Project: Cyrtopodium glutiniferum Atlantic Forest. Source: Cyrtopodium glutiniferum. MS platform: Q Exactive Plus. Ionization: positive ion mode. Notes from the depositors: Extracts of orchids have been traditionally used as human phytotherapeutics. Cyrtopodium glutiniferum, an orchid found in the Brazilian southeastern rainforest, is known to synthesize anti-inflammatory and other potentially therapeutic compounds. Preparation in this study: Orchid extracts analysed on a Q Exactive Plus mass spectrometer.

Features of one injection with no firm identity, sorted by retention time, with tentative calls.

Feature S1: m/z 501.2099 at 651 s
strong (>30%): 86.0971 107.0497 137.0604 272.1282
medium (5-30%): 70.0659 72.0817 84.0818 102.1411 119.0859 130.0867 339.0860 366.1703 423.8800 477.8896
Low-mass fragments fit 137.0604 C8H9O2+, 130.0867 C6H12NO2+, 119.0859 C9H11+, 107.0497 C7H7O+, 86.0971 C5H12N+. No formula scored well. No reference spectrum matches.

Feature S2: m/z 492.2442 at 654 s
strong (>30%): 85.0291 [C4H5O2+] 107.0496 [C7H7O+] 127.0392 [C6H7O3+] 137.0603 [C8H9O2+] 209.1540 [C13H21O2+] 227.1285 [C12H19O4+] 227.1643 [C13H23O3+] 247.0580 269.1005
medium (5-30%): 69.0341 [C4H5O+] 109.0288 [C6H5O2+] 109.0652 [C7H9O+] 133.1015 [C10H13+] 191.1436 [C13H19O+]
Ion formula probably C22H38NO11+.

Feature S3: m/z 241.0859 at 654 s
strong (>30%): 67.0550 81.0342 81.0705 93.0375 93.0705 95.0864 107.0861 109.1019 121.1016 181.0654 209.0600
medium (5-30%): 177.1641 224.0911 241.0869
Ion formula probably C15H13O3+. This ion alone may not settle the call.
